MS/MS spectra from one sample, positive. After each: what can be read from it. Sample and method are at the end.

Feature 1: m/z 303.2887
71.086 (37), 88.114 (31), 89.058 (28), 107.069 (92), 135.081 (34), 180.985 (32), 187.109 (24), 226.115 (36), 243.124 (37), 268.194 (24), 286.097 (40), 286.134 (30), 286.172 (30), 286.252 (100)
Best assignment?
The ion is C18H39O3+. Another ion of the same compound would help confirm this. RT = 2.7 min

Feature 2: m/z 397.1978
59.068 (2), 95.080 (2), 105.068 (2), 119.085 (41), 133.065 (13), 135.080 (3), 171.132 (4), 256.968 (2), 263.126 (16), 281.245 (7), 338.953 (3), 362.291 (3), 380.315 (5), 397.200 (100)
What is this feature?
C24H29O5+; most likely C24H28O5 as [M+H]+. No structure assigned. This scan alone may not settle the call. Confidence 0.81. RT = 2.7 min.
Annotated peaks: 119.085 C9H11+; 133.065 C9H9O+; 135.080 C9H11O+; 263.126 C15H19O4+ loss of C9H10O; 397.200 precursor
Structure candidates for C24H30O6 [M+H-H2O]+, most likely first: Dimethyldibenzylidene sorbitol, Cc1ccc(C2OC3COC(c4ccc(C)c(C)c4)OC3C(C(O)CO)O2)cc1C: 17%; Cc1ccc(C)c(C2OC3COC(c4cc(C)ccc4C)OC3C(C(O)CO)O2)c1: 4%; other: 79%

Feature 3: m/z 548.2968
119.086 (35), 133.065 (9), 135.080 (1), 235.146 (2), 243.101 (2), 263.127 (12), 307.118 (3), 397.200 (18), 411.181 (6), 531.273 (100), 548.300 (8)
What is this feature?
C33H42NO6+; most likely C33H38O6 as [M+NH4]+. No structure assigned. Confidence 0.90. RT = 2.8 min.
Annotated peaks: 119.086 C9H11+; 133.065 C9H9O+; 263.127 C15H19O4+; 397.200 C24H29O5+ loss of C9H13NO; 411.181 C24H27O6+ loss of C9H15N; 531.273 C33H39O6+ loss of NH3; 548.300 precursor

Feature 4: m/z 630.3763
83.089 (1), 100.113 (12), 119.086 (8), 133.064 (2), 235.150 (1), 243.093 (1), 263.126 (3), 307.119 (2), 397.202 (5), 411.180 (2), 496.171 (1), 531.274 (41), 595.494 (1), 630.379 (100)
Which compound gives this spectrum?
Small ions: 119.086 C9H11+, 100.113 C6H14N+. No formula scored well. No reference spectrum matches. RT = 2.8 min

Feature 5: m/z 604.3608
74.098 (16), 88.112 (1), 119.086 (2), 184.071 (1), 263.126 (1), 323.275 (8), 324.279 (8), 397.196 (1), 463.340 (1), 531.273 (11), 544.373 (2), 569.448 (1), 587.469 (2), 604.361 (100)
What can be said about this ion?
Small ions: 119.086 C9H11+, 88.112 C5H14N+. No formula scored well. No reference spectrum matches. RT = 2.8 min

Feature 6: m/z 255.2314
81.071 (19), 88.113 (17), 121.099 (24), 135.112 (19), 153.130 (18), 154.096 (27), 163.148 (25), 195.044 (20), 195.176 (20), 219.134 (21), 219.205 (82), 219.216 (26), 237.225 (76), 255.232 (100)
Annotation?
No formula scored well. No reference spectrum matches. RT = 2.8 min

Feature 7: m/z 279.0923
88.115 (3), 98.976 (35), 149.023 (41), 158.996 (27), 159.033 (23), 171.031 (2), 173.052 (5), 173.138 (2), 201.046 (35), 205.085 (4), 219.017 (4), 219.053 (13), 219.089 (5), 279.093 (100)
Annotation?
The ion is C18H16OP+. Some main peaks are unassigned, so the spectrum may be mixed. RT = 2.8 min

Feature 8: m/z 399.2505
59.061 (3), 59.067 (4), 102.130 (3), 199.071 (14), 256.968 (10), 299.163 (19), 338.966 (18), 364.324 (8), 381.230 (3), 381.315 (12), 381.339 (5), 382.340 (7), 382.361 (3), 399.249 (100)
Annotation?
[M+H]+ of C18H39O7P; best candidate, uncertain: Tri(butoxyethyl)phosphate, CCCCOCCOP(=O)(OCCOCCCC)OCCOCCCC. RT = 2.8 min

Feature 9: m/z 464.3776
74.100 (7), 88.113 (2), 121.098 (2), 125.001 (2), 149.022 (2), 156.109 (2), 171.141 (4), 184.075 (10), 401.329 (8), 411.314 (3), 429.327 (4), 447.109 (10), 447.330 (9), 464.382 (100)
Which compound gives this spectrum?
Small ions: 88.113 C5H14N+. No formula scored well. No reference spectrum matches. RT = 2.8 min

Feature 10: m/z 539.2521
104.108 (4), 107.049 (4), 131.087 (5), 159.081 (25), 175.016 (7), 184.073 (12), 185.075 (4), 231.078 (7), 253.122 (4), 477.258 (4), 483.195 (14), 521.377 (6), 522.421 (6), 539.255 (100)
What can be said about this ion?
Precursor loses C4H8 to 483.195. Small ions: 131.087 C10H11+, 104.108 C5H14NO+. Possible markers: 104.108 (choline). No formula scored well. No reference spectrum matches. RT = 2.8 min

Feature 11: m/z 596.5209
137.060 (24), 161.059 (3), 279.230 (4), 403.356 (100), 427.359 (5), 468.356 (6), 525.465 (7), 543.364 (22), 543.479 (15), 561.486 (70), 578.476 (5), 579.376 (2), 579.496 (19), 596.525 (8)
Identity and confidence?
Best ion formula, uncertain: C36H70NO5+. Another ion of the same compound would help confirm this. Confidence 0.88. RT = 2.9 min.
Annotated peaks: 137.060 C8H9O2+; 279.230 C18H31O2+; 525.465 C36H61O2+ loss of H9NO3; 543.479 C36H63O3+ loss of 2 H2O + NH3; 561.486 C36H65O4+ loss of H2O + NH3; 579.496 C36H67O5+ loss of NH3; 596.525 precursor

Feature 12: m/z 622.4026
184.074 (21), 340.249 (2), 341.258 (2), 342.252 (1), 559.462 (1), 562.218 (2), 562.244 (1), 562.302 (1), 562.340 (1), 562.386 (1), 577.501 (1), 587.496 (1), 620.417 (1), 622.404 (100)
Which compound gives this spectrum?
Likely the lipid PC 23:1;O (C31H60NO9P, [M+H]+). Confidence 0.73. RT = 2.9 min.
Annotated peaks: 184.074 C5H15NO4P+; 340.249 C19H34NO4+; 622.404 precursor

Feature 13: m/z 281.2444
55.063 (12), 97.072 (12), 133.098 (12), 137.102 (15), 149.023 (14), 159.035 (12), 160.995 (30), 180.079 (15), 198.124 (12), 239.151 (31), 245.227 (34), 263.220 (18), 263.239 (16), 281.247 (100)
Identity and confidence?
Best ion formula, uncertain: C18H33O2+. This scan alone may not settle the call. RT = 2.9 min

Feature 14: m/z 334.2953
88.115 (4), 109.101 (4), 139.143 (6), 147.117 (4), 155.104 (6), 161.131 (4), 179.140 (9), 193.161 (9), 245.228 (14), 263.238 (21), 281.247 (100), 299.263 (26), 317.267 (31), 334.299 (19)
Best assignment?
Likely 9,10-Dihydroxystearic acid, CCCCCCCCC(O)C(O)CCCCCCCC(=O)O or a close isomer (C18H36O4, [M+NH4]+). Likely class: Fatty Acyls. Confidence 0.72. RT = 2.9 min.
Annotated peaks: 109.101 C8H13+; 147.117 C11H15+ loss of C7H25NO4; 245.228 C18H29+ loss of H11NO4; 263.238 C18H31O+ loss of H9NO3; 281.247 C18H33O2+ loss of 2 H2O + NH3; 317.267 C18H37O4+ loss of NH3; 334.299 precursor
Structure candidates for C18H36O4 [M+NH4]+, most likely first: 9,10-Dihydroxystearic acid, CCCCCCCCC(O)C(O)CCCCCCCC(=O)O: 72%; 9,18-dihydroxyoctadecanoic acid, O=C(O)CCCCCCCC(O)CCCCCCCCCO: 4%; 6,7-dihydroxyoctadecanoic acid, CCCCCCCCCCCC(O)C(O)CCCCC(=O)O: 3%; 10,11-dihydroxy stearic acid, CCCCCCCC(O)C(O)CCCCCCCCC(=O)O: 3%; other: 18%

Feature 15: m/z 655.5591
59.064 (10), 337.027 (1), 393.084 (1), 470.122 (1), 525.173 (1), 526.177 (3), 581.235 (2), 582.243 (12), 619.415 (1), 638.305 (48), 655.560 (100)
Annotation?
The ion is C38H75N2O6+. Another ion of the same compound would help confirm this. RT = 2.9 min

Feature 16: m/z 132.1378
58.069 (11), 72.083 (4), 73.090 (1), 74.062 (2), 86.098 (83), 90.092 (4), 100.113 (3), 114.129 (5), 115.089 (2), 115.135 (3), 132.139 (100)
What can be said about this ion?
The ion is C7H18NO+. This scan alone may not settle the call. RT = 2.9 min

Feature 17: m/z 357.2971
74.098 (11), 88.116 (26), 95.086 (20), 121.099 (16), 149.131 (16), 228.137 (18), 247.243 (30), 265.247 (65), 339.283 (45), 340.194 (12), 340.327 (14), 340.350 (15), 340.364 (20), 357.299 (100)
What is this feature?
The ion is C21H41O4+. RT = 2.9 min

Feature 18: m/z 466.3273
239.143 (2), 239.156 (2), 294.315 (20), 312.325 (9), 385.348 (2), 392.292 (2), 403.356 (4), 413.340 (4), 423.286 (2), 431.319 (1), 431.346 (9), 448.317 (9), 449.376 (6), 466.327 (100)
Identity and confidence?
Likely the lipid LPE O-18:1 (C23H48NO6P, [M+H]+). Confidence 0.88. RT = 2.9 min.
Annotated peaks: 239.143 C17H19O+; 294.315 C20H40N+ loss of C3H9O6P; 312.325 C20H42NO+ loss of C3H7O5P; 392.292 C20H43NO4P+ loss of C3H6O2; 423.286 C21H44O6P+ loss of C2H5N; 448.317 C23H47NO5P+ loss of H2O; 466.327 precursor

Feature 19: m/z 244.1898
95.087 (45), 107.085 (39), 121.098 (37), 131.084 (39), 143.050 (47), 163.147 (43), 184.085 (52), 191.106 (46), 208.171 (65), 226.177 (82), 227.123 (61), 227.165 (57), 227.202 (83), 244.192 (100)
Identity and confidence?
The ion is C13H26NO3+. Some main peaks are unassigned, so the spectrum may be mixed. RT = 3.0 min

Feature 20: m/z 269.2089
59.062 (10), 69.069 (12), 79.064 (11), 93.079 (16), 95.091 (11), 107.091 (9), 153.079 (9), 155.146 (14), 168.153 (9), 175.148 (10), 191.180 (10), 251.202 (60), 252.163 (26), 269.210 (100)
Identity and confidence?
Best ion formula, uncertain: C16H29O3+. RT = 3.0 min

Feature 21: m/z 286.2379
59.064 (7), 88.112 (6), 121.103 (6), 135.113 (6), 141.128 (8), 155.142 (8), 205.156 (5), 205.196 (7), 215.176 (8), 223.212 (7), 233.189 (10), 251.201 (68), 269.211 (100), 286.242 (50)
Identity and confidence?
Precursor loses H2O + NH3 to 251.201. Tentative formulas, best first: C16H32NO3+ (54% of fragment height). Top candidate: [M+H]+ of C16H31NO3. Assuming C16H32NO3+: peaks explained: 269.211 C16H29O3+, 251.201 C16H27O2+, 233.189 C16H25O+, 205.196 C15H25+, 141.128 C9H17O+, 88.112 C5H14N+. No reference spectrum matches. RT = 3.0 min

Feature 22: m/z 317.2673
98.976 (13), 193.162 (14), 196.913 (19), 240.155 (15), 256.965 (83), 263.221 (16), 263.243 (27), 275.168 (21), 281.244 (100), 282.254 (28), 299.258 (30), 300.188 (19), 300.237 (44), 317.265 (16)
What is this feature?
Best ion formula, uncertain: C18H37O4+. RT = 3.0 min

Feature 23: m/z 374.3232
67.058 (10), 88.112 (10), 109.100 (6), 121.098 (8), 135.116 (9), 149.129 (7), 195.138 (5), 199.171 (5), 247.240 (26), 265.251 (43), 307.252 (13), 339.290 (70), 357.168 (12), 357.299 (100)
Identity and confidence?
Best ion formula, uncertain: C21H44NO4+. Another ion of the same compound would help confirm this. Confidence 0.75. RT = 3.0 min.
Annotated peaks: 195.138 C12H19O2+ loss of C9H25NO2; 339.290 C21H39O3+ loss of H2O + NH3; 357.299 C21H41O4+ loss of NH3

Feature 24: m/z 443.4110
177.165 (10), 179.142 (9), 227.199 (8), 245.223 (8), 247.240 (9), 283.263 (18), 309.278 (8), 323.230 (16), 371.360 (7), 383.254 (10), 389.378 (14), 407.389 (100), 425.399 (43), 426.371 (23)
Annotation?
No formula scored well. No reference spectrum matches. RT = 3.0 min

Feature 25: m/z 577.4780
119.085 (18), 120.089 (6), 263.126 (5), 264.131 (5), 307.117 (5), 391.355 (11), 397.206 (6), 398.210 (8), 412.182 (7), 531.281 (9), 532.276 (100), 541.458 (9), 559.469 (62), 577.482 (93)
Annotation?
Precursor loses H2O to 559.469. Small ions: 119.085 C9H11+. No formula scored well. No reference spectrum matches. RT = 3.0 min

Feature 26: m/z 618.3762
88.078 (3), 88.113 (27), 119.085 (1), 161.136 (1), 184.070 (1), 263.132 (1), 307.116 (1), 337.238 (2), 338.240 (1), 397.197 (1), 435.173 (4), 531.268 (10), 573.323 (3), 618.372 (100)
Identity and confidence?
Precursor loses C2H7N to 573.323. Small ions: 119.085 C9H11+. No formula scored well. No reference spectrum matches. RT = 3.0 min

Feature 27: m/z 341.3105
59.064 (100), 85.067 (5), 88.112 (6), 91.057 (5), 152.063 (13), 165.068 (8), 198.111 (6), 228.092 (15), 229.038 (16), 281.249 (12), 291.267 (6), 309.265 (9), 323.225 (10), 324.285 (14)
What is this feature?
Precursor loses NH3 to 324.285. Small ions: 88.112 C5H14N+. No formula scored well. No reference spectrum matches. RT = 3.0 min

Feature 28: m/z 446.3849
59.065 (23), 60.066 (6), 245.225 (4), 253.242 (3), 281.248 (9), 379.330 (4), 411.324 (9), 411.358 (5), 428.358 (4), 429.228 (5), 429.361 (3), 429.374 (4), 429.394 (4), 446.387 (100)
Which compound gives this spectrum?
Precursor loses NH3 to 429.361. No formula scored well. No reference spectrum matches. RT = 3.0 min

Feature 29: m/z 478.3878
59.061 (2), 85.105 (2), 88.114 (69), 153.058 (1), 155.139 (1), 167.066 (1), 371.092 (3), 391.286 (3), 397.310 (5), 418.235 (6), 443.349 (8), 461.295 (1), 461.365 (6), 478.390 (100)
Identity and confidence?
The ion is C29H52NO4+. This scan alone may not settle the call. RT = 3.0 min

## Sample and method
This injection: run type: pooled QC
Study: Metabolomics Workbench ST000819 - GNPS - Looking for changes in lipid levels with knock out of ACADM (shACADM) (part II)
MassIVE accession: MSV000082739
